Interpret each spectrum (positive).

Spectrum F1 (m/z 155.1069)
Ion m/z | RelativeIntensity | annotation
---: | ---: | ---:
95.086 | 100 | C7H11+ (C2H4O2 lost)
109.101 | 62 | C8H13+ (CH2O2 lost)
97.065 | 49 | C6H9O+ (C3H6O lost)
137.097 | 39 | C9H13O+ (H2O lost)
155.107 | 24 | C9H15O2+ (precursor)
67.055 | 23 | C5H7+ (C4H8O2 lost)
72.081 | 20 | 
109.065 | 17 | C7H9O+ (C2H6O lost)
83.049 | 15 | C5H7O+ (C4H8O lost)
113.096 | 15 | C7H13O+ (C2H2O lost)
81.070 | 13 | C6H9+ (C3H6O2 lost)
55.055 | 10 | C4H7+
123.081 | 9 | 
99.044 | 8 | C5H7O2+ (C4H8 lost)
95.049 | 8 | C6H7O+ (C3H8O lost)
111.080 | 6 | C7H11O+ (C2H4O lost)
69.070 | 5 | C5H9+ (C4H6O2 lost)
149.962 | 5 | 
93.070 | 5 | C7H9+ (C2H6O2 lost)
57.999 | 3 | 
Annotation: Likely formula C9H14O2 ([M+H]+, ion C9H15O2+). Retention 196 s.

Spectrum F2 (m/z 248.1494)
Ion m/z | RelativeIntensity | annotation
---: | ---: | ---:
82.029 | 100 | C4H4NO+
125.060 | 47 | C7H9O2+
123.117 | 40 | C9H15+
166.099 | 33 | C10H14O2+•
99.044 | 25 | C5H7O2+
113.060 | 23 | C6H9O2+
188.107 | 21 | 
85.065 | 20 | C5H9O+
97.065 | 19 | C6H9O+
111.081 | 19 | C7H11O+
202.123 | 18 | 
57.034 | 16 | C3H5O+
206.081 | 15 | 
101.060 | 15 | C5H9O2+
167.107 | 15 | C10H15O2+ (CH7NO3 lost)
107.086 | 14 | C8H11+
71.050 | 13 | C4H7O+
124.087 | 12 | 
59.050 | 12 | C3H7O+
81.070 | 12 | C6H9+
155.107 | 11 | C9H15O2+ (C2H7NO3 lost)
125.097 | 11 | C8H13O+
83.086 | 11 | C6H11+
55.055 | 10 | C4H7+
165.091 | 8 | C10H13O2+ (CH9NO3 lost)
230.118 | 7 | 
95.086 | 7 | C7H11+
84.044 | 7 | C4H6NO+
109.102 | 6 | C8H13+
151.076 | 6 | C9H11O2+ (C2H11NO3 lost)
123.081 | 6 | 
146.061 | 6 | C9H8NO+
153.091 | 6 | C9H13O2+ (C2H9NO3 lost)
121.102 | 5 | C9H13+
137.096 | 5 | C9H13O+
111.044 | 5 | C6H7O2+
Annotation: Best ion formula, uncertain: C11H22NO5+. A better scan would help confirm this. Retention 196 s.

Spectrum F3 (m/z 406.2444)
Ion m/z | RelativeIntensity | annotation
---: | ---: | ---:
97.065 | 100 | C6H9O+
169.086 | 65 | C9H13O3+
123.081 | 53 | 
115.076 | 48 | C6H11O2+
99.044 | 41 | C5H7O2+
113.060 | 39 | C6H9O2+
109.065 | 38 | C7H9O+
101.060 | 36 | C5H9O2+
111.081 | 32 | C7H11O+
121.101 | 30 | C9H13+
127.076 | 23 | C7H11O2+
125.060 | 20 | C7H9O2+
139.076 | 19 | C8H11O2+
95.085 | 17 | C7H11+
99.081 | 17 | C6H11O+
93.070 | 16 | C7H9+
111.044 | 14 | C6H7O2+
55.055 | 14 | C4H7+
137.097 | 13 | C9H13O+
59.050 | 13 | C3H7O+
83.049 | 12 | C5H7O+
167.107 | 12 | C10H15O2+
141.092 | 11 | C8H13O2+
165.091 | 11 | C10H13O2+
131.071 | 11 | C6H11O3+
85.029 | 11 | C4H5O2+
107.086 | 11 | C8H11+
135.081 | 10 | C9H11O+
109.102 | 10 | C8H13+
125.096 | 10 | C8H13O+
139.112 | 9 | C9H15O+
151.075 | 9 | C9H11O2+
149.096 | 9 | C10H13O+
70.066 | 9 | 
179.106 | 9 | C11H15O2+
181.087 | 9 | C10H13O3+
Annotation: Likely formula C19H32O8 ([M+NH4]+, ion C19H36NO8+). Retention 197 s.

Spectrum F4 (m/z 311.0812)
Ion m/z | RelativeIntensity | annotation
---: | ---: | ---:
156.077 | 100 | C6H10N3O2+ from *Nc1cc(OC)nc(OC)n1
156.012 | 63 | C6H6NO2S+ from *S(=O)(=O)c1ccc(N)cc1
157.081 | 51 | 
157.015 | 41 | 
158.007 | 36 | 
108.045 | 34 | C6H6NO+
246.107 | 28 | 
245.104 | 22 | C12H13N4O2+ (H2O2S lost)
92.049 | 19 | C6H6N+ from *c1ccc(N)cc1
109.048 | 10 | 
247.110 | 7 | 
218.024 | 7 | C6H8N3O4S+ from *S(=O)(=O)Nc1cc(OC)nc(OC)n1
93.053 | 7 | 
124.090 | 5 | 
137.058 | 5 | 
219.026 | 5 | 
Annotation: [M+H]+ of C12H14N4O4S, probably Sulfadimethoxine, COc1cc(NS(=O)(=O)c2ccc(N)cc2)nc(OC)n1. Retention 205 s.
Possible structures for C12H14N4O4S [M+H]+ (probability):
  Sulfadimethoxine, COc1cc(NS(=O)(=O)c2ccc(N)cc2)nc(OC)n1: 0.77
  sulphamoprine, COc1cc(OC)nc(NS(=O)(=O)c2ccc(N)cc2)n1: 0.09
  Sulfadoxine, COc1ncnc(NS(=O)(=O)c2ccc(N)cc2)c1OC: 0.05
  none of these: 0.09

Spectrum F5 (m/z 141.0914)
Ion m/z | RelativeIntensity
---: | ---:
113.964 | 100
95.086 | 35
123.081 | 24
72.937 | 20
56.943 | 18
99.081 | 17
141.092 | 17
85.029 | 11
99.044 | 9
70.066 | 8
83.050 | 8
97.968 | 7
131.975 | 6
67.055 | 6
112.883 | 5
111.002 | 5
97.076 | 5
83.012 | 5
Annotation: Likely formula C8H12O2 ([M+H]+, ion C8H13O2+). Much of the strong signal is not assigned to this ion. Retention 206 s.

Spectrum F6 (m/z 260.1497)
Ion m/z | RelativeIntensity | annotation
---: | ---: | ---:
169.086 | 100 | C9H13O3+ (C3H9NO2 lost)
101.060 | 46 | C5H9O2+
99.081 | 38 | C6H11O+
109.065 | 31 | C7H9O+
127.076 | 29 | C7H11O2+
113.060 | 25 | C6H9O2+
97.065 | 21 | C6H9O+
123.081 | 15 | 
227.128 | 13 | 
167.107 | 12 | C10H15O2+ (C2H7NO3 lost)
121.102 | 12 | C9H13+
144.046 | 12 | 
57.034 | 9 | C3H5O+
139.112 | 7 | C9H15O+
95.086 | 7 | C7H11+
153.091 | 7 | C9H13O2+
115.076 | 6 | C6H11O2+
170.089 | 6 | 
111.081 | 6 | C7H11O+
209.119 | 6 | 
167.071 | 6 | C9H11O3+ (C3H11NO2 lost)
151.076 | 6 | C9H11O2+
111.044 | 6 | C6H7O2+
99.044 | 6 | C5H7O2+
123.117 | 5 | C9H15+
141.091 | 5 | C8H13O2+
59.050 | 5 | C3H7O+
85.065 | 5 | C5H9O+
163.112 | 5 | C11H15O+ (CH7NO4 lost)
139.076 | 5 | C8H11O2+
220.097 | 5 | 
83.049 | 4 | C5H7O+
200.202 | 4 | 
103.958 | 4 | 
69.070 | 3 | 
73.927 | 3 | 
Annotation: Likely formula C12H18O5 ([M+NH4]+, ion C12H22NO5+). Retention 207 s.

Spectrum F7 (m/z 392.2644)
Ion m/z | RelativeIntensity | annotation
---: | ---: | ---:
97.065 | 100 | C6H9O+
99.044 | 57 | C5H7O2+
149.024 | 46 | C8H5O3+
123.081 | 42 | 
113.060 | 42 | C6H9O2+
101.060 | 38 | C5H9O2+
111.081 | 26 | C7H11O+
115.076 | 23 | C6H11O2+
109.065 | 18 | C7H9O+
55.055 | 18 | C4H7+
69.070 | 16 | C5H9+
71.050 | 15 | C4H7O+
57.034 | 15 | C3H5O+
59.050 | 14 | C3H7O+
93.070 | 13 | C7H9+
137.097 | 13 | C9H13O+
95.086 | 12 | C7H11+
111.045 | 12 | C6H7O2+
169.087 | 12 | C9H13O3+
121.101 | 9 | C9H13+
81.070 | 9 | C6H9+
71.086 | 9 | C5H11+
85.028 | 9 | C4H5O2+
123.118 | 8 | C9H15+
141.091 | 8 | C8H13O2+
139.075 | 8 | C8H11O2+
153.092 | 7 | C9H13O2+
67.055 | 7 | C5H7+
143.070 | 7 | C7H11O3+
79.054 | 7 | C6H7+
157.085 | 7 | 
109.101 | 7 | C8H13+
165.090 | 6 | 
57.070 | 6 | C4H9+
357.304 | 6 | 
99.081 | 6 | C6H11O+
Annotation: Likely formula C19H34O7 ([M+NH4]+, ion C19H38NO7+). Retention 208 s.

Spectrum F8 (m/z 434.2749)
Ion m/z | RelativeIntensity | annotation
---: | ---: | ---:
97.065 | 100 | C6H9O+
123.081 | 57 | 
99.044 | 49 | C5H7O2+
169.086 | 34 | C9H13O3+
101.060 | 33 | C5H9O2+
113.060 | 32 | C6H9O2+
115.076 | 30 | C6H11O2+
109.065 | 25 | C7H9O+
137.097 | 24 | C9H13O+
139.076 | 24 | C8H11O2+
111.081 | 20 | C7H11O+
125.060 | 20 | C7H9O2+
121.101 | 18 | C9H13+
93.070 | 18 | C7H9+
95.086 | 18 | C7H11+
165.091 | 15 | C10H13O2+
153.091 | 15 | C9H13O2+
95.049 | 13 | C6H7O+
74.097 | 13 | 
59.050 | 13 | C3H7O+
107.086 | 12 | C8H11+
135.081 | 12 | C9H11O+
111.044 | 11 | C6H7O2+
55.055 | 10 | C4H7+
151.076 | 10 | C9H11O2+
89.060 | 10 | C4H9O2+
109.102 | 10 | C8H13+
183.101 | 10 | 
167.107 | 9 | C10H15O2+
141.092 | 9 | C8H13O2+
85.065 | 9 | C5H9O+
67.055 | 9 | C5H7+
131.071 | 8 | C6H11O3+
133.086 | 8 | C6H13O3+
98.068 | 8 | 
83.050 | 8 | C5H7O+
Annotation: Likely formula C21H36O8 ([M+NH4]+, ion C21H40NO8+). Retention 208 s.

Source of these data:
Organism or sample type: Homo sapiens
Instrument: Q Exactive
Preparation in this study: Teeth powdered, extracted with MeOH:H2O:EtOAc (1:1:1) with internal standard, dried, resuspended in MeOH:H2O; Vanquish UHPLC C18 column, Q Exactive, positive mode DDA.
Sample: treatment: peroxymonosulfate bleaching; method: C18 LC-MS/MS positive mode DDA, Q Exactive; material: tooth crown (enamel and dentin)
Project: phase 3 300 human teeth samples
